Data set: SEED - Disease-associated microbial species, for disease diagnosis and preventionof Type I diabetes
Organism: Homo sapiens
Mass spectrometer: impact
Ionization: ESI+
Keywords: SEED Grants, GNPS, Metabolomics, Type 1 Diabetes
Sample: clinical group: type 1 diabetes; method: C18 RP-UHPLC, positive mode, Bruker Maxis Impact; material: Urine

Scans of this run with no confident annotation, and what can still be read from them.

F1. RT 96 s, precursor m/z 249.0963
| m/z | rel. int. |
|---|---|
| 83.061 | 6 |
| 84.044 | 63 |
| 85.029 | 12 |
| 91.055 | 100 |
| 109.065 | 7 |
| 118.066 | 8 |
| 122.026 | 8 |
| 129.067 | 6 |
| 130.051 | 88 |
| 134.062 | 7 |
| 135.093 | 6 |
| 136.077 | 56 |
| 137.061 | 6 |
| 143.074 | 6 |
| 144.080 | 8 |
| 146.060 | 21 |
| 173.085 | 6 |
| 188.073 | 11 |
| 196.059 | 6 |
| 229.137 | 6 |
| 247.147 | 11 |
Tentative composition C13H14NO4+. The selected precursor is its M+1 isotope peak.

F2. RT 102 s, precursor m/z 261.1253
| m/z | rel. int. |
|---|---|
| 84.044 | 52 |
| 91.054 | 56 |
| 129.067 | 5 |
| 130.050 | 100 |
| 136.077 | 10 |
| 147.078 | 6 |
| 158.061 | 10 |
Ranked ion formulas (unconfirmed): C14H17N2O3+, score 0.90. Under C14H17N2O3+: fragment formulas: 158.061 C10H8NO+, 147.078 C5H11N2O3+, 136.077 C8H10NO+, 130.050 C5H8NO3+, 129.067 C5H9N2O2+, 91.054 C7H7+, 84.044 C4H6NO+. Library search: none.

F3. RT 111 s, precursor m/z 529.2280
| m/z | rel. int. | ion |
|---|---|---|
| 129.066 | 9 | C5H9N2O2+ |
| 130.050 | 75 | C5H8NO3+ |
| 131.054 | 5 |  |
| 136.077 | 10 | C8H10NO+ |
| 147.077 | 15 | C5H11N2O3+ |
| 247.109 | 5 | C13H15N2O3+ |
| 248.093 | 11 | C13H14NO4+ |
| 265.118 | 100 | C13H17N2O4+ |
| 266.122 | 15 |  |
| 287.102 | 54 | C12H17NO7+• |
| 288.105 | 8 |  |
Tentative composition C26H33N4O8+.

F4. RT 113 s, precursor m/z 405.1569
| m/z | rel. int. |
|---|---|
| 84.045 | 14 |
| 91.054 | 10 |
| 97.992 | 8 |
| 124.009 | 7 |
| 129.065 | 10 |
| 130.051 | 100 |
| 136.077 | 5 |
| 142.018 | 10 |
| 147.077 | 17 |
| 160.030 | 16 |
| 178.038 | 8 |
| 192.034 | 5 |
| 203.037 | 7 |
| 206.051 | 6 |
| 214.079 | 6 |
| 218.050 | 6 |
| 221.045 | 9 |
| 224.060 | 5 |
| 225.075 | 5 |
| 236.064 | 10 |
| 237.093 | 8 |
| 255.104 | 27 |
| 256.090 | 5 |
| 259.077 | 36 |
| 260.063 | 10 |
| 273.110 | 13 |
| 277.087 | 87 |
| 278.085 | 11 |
Low-mass fragments fit 130.051 C5H8NO3+, 91.054 C7H7+, 84.045 C4H6NO+. Formula: undetermined. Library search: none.

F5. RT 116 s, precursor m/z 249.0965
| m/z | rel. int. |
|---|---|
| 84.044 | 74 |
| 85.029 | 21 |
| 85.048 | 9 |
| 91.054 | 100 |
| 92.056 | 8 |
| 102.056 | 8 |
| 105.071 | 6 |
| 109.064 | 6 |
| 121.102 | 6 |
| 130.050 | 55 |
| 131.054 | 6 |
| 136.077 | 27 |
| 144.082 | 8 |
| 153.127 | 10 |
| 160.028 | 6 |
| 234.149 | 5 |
Tentative composition C13H14NO4+. The selected precursor is its M+1 isotope peak.

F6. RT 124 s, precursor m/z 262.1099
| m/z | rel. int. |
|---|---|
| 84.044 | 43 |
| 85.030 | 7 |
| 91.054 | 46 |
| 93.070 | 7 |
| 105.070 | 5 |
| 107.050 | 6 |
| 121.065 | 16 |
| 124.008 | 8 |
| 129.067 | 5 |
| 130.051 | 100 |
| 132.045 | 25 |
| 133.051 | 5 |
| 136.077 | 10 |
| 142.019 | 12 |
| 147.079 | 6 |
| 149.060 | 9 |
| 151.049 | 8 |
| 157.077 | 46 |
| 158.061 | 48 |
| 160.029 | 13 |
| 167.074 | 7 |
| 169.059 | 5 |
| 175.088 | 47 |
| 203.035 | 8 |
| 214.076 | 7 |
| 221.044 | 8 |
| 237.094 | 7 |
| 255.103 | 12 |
Low-mass fragments fit 157.077 C10H9N2+, 136.077 C8H10NO+, 130.051 C5H8NO3+, 121.065 C8H9O+, 105.070 C8H9+, 93.070 C7H9+, 91.054 C7H7+, 84.044 C4H6NO+. Formula: undetermined. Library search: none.

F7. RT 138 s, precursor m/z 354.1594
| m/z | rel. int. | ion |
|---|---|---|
| 69.070 | 7 | C5H9+ |
| 97.065 | 16 | C6H9O+ |
| 114.067 | 8 |  |
| 115.076 | 41 | C6H11O2+ |
| 118.063 | 9 |  |
| 120.083 | 4 |  |
| 144.045 | 4 | C9H6NO+ |
| 151.040 | 4 | C8H7O3+ |
| 162.055 | 17 | C9H8NO2+ (loss of C5H20O5S) |
| 175.080 | 100 | C8H15O2S+ (loss of C6H13NO5) |
| 176.083 | 7 |  |
| 177.077 | 4 | C7H13O5+ (loss of C7H15NO2S) |
| 201.105 | 9 |  |
| 219.116 | 4 |  |
| 241.156 | 4 |  |
| 318.137 | 7 | C14H24NO5S+ (loss of 2 H2O) |
| 335.162 | 5 |  |
| 336.149 | 24 | C14H26NO6S+ (loss of H2O) |
Tentative composition C14H28NO7S+.

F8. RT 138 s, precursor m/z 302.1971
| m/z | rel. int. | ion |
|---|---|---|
| 84.043 | 11 |  |
| 85.028 | 39 | C4H5O2+ |
| 95.086 | 30 | C7H11+ |
| 101.043 | 5 |  |
| 109.063 | 5 |  |
| 123.081 | 10 | C8H11O+ (loss of C7H17NO4) |
| 124.084 | 5 |  |
| 129.066 | 6 |  |
| 130.065 | 100 | C9H8N+ (loss of C6H20O5) |
| 131.069 | 9 |  |
| 132.077 | 7 |  |
| 139.076 | 5 | C8H11O2+ (loss of C7H17NO3) |
| 141.092 | 5 | C8H13O2+ (loss of C7H15NO3) |
| 144.103 | 14 | C7H14NO2+ (loss of C8H14O3) |
| 147.078 | 8 |  |
| 158.062 | 6 |  |
| 171.102 | 10 | C9H15O3+ (loss of C6H13NO2) |
| 172.044 | 15 |  |
| 175.085 | 5 |  |
| 197.129 | 7 |  |
| 199.025 | 4 |  |
| 201.048 | 8 |  |
| 215.088 | 6 |  |
| 217.038 | 6 |  |
| 225.112 | 5 | C12H17O4+ (loss of C3H11NO) |
| 243.127 | 7 |  |
| 270.149 | 4 |  |
| 302.197 | 20 | C15H28NO5+ (precursor) |
Tentative composition C15H28NO5+.

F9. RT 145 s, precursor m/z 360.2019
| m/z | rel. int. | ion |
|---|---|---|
| 79.055 | 6 | C6H7+ |
| 85.028 | 47 | C4H5O2+ |
| 93.070 | 10 | C7H9+ |
| 95.048 | 7 |  |
| 97.065 | 16 | C6H9O+ |
| 105.035 | 6 | C7H5O+ |
| 107.050 | 7 | C7H7O+ |
| 111.080 | 10 | C7H11O+ |
| 114.065 | 6 |  |
| 121.066 | 20 | C8H9O+ |
| 135.082 | 25 | C9H11O+ |
| 137.060 | 8 | C8H9O2+ |
| 139.076 | 100 | C8H11O2+ |
| 140.078 | 10 |  |
| 144.103 | 22 | C7H14NO2+ |
| 153.092 | 8 | C9H13O2+ |
| 155.070 | 5 |  |
| 157.052 | 6 |  |
| 157.087 | 15 | C8H13O3+ |
| 163.076 | 42 | C10H11O2+ (loss of C7H19NO5) |
| 169.136 | 8 |  |
| 181.086 | 11 | C10H13O3+ (loss of C7H17NO4) |
| 223.098 | 6 |  |
| 239.094 | 18 |  |
| 241.107 | 14 | C12H17O5+ (loss of C5H13NO2) |
| 265.108 | 19 | C14H17O5+ (loss of C3H13NO2) |
| 283.119 | 12 | C14H19O6+ (loss of C3H11NO) |
| 360.202 | 92 | C17H30NO7+ (precursor) |
C17H30NO7+; most likely C17H29NO7 as [M+H]+. No structure assigned. Class: Fatty Acyls.

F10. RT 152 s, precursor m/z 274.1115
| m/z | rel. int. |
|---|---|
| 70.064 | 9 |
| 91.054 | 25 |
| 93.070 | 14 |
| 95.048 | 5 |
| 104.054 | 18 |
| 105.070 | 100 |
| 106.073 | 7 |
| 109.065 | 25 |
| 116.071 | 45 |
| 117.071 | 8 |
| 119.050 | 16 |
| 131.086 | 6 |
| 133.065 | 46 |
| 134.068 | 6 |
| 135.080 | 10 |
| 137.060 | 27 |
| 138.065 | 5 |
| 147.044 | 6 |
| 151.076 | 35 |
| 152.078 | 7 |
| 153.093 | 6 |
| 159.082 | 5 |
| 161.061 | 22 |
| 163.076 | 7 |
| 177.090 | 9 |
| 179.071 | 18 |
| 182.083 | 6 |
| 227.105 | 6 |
Ranked ion formulas (unconfirmed): C12H20NO4S+, score 0.70. If right, neutral C12H19NO4S, [M+H]+. Under C12H20NO4S+: assigned ions: 179.071 C10H11O3+, 163.076 C10H11O2+, 161.061 C10H9O2+, 159.082 C11H11O+, 153.093 C9H13O2+, 151.076 C9H11O2+, 147.044 C9H7O2+, 137.060 C8H9O2+, 135.080 C9H11O+, 133.065 C9H9O+, 131.086 C10H11+, 119.050 C8H7O+, 116.071 C5H10NO2+, 109.065 C7H9O+, 105.070 C8H9+, 104.054 C4H10NS+, 93.070 C7H9+, 91.054 C7H7+. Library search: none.

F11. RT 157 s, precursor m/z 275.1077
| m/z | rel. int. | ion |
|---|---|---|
| 70.066 | 25 | C4H8N+ |
| 85.029 | 7 | C4H5O2+ (loss of C7H14N2O2S) |
| 91.054 | 18 | C7H7+ (loss of C4H12N2O4S) |
| 92.050 | 14 | C6H6N+ (loss of C5H13NO4S) |
| 93.069 | 6 |  |
| 95.048 | 6 |  |
| 104.054 | 29 | C4H10NS+ (loss of C7H9NO4) |
| 105.070 | 38 | C8H9+ (loss of C3H10N2O4S) |
| 108.045 | 14 | C6H6NO+ (loss of C5H13NO3S) |
| 109.065 | 7 | C7H9O+ (loss of C4H10N2O3S) |
| 116.071 | 100 | C5H10NO2+ (loss of C6H9NO2S) |
| 117.071 | 14 | C9H9+ (loss of C2H10N2O4S) |
| 119.049 | 6 | C8H7O+ (loss of C3H12N2O3S) |
| 119.085 | 9 | C9H11+ (loss of C2H8N2O4S) |
| 124.088 | 24 |  |
| 133.064 | 14 |  |
| 135.080 | 17 | C9H11O+ (loss of C2H8N2O3S) |
| 137.060 | 11 | C8H9O2+ (loss of C3H10N2O2S) |
| 147.081 | 6 | C10H11O+ (loss of CH8N2O3S) |
| 151.077 | 8 | C9H11O2+ (loss of C2H8N2O2S) |
| 156.011 | 10 | C6H6NO2S+ (loss of C5H13NO2) |
| 159.082 | 7 |  |
| 161.098 | 13 |  |
| 163.077 | 7 |  |
| 179.107 | 6 | C11H15O2+ (loss of H4N2O2S) |
| 181.087 | 11 | C10H13O3+ (loss of CH6N2OS) |
| 204.044 | 8 |  |
| 227.105 | 11 |  |
C11H19N2O4S+; most likely C11H18N2O4S as [M+H]+. No structure assigned. This scan alone may not settle the call.
Structure candidates for C11H18N2O4S [M+H]+, most likely first: CSCCC(NC=O)C(=O)N1CCCC1C(=O)O (in silico), p=0.15 | not listed, p=0.85

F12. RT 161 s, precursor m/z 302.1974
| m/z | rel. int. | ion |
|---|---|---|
| 79.054 | 6 | C6H7+ |
| 81.070 | 89 | C6H9+ |
| 85.028 | 27 | C4H5O2+ |
| 91.054 | 6 | C7H7+ |
| 99.080 | 100 | C6H11O+ |
| 100.084 | 4 |  |
| 109.064 | 4 | C7H9O+ (loss of C8H19NO4) |
| 113.025 | 5 |  |
| 125.096 | 6 | C8H13O+ (loss of C7H15NO4) |
| 130.050 | 6 | C5H8NO3+ (loss of C10H20O2) |
| 138.056 | 21 | C7H8NO2+ (loss of C8H20O3) |
| 141.019 | 10 | C6H5O4+ (loss of C9H23NO) |
| 144.069 | 5 |  |
| 144.104 | 29 |  |
| 145.051 | 8 |  |
| 145.104 | 6 |  |
| 147.081 | 6 | C10H11O+ (loss of C5H17NO4) |
| 168.049 | 9 |  |
| 170.028 | 21 |  |
| 196.045 | 5 |  |
| 213.072 | 5 |  |
| 243.125 | 15 | C12H19O5+ (loss of C3H9N) |
| 302.198 | 82 | C15H28NO5+ (precursor) |
C15H28NO5+; most likely C15H27NO5 as [M+H]+. No structure assigned.

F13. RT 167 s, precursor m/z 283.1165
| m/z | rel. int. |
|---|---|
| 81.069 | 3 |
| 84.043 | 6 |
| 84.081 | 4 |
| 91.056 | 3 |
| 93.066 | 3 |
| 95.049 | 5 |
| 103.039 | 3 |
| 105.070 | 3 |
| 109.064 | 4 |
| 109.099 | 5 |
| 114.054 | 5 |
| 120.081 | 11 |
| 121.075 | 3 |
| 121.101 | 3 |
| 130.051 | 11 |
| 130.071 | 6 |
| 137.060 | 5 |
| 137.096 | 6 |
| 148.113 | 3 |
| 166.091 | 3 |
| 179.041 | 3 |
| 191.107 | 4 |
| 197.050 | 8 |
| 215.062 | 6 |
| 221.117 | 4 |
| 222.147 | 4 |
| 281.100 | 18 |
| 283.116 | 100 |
Low-mass fragments fit 148.113 C10H14N+, 130.051 C5H8NO3+, 121.101 C9H13+, 120.081 C8H10N+, 105.070 C8H9+, 103.039 C4H7O3+, 84.081 C5H10N+, 81.069 C6H9+. Formula: undetermined. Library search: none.

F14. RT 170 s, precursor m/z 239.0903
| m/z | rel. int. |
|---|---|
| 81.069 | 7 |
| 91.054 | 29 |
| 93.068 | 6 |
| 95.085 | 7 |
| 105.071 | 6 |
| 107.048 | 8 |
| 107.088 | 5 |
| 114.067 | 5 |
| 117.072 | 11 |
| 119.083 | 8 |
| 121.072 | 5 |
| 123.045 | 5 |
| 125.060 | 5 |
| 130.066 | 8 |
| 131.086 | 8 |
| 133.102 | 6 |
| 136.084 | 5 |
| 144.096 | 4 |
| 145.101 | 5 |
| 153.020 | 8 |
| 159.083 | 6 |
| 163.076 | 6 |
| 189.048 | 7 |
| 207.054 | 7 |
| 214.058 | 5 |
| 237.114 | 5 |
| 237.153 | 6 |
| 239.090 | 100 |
Tentative composition C10H16NaO5+.

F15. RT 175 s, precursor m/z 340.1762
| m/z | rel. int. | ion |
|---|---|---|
| 79.054 | 7 | C6H7+ |
| 85.028 | 100 | C4H5O2+ |
| 91.054 | 4 | C7H7+ |
| 105.070 | 41 | C8H9+ |
| 107.049 | 5 | C7H7O+ |
| 107.086 | 5 | C8H11+ |
| 115.055 | 4 | C9H7+ |
| 117.071 | 6 | C9H9+ |
| 119.050 | 5 | C8H7O+ |
| 121.064 | 4 |  |
| 133.065 | 69 | C9H9O+ |
| 134.068 | 5 |  |
| 135.081 | 19 | C9H11O+ |
| 144.103 | 21 | C7H14NO2+ (loss of C10H12O4) |
| 148.076 | 7 | C9H10NO+ (loss of C8H16O5) |
| 149.080 | 5 | C6H13O4+ (loss of C11H13NO2) |
| 151.076 | 16 | C9H11O2+ (loss of C8H15NO4) |
| 153.091 | 5 | C9H13O2+ (loss of C8H13NO4) |
| 161.060 | 12 | C10H9O2+ (loss of C7H17NO4) |
| 163.076 | 23 | C10H11O2+ (loss of C7H15NO4) |
| 179.071 | 18 | C10H11O3+ (loss of C7H15NO3) |
| 181.087 | 7 | C10H13O3+ (loss of C7H13NO3) |
| 197.081 | 5 | C10H13O4+ (loss of C7H13NO2) |
| 235.097 | 5 | C13H15O4+ (loss of C4H11NO2) |
| 263.094 | 16 |  |
| 281.103 | 49 | C14H17O6+ (loss of C3H9N) |
| 282.106 | 5 |  |
| 340.176 | 45 | C17H26NO6+ (precursor) |
Tentatively the lipid CAR 10:4;O2 (C17H25NO6, [M+H]+).
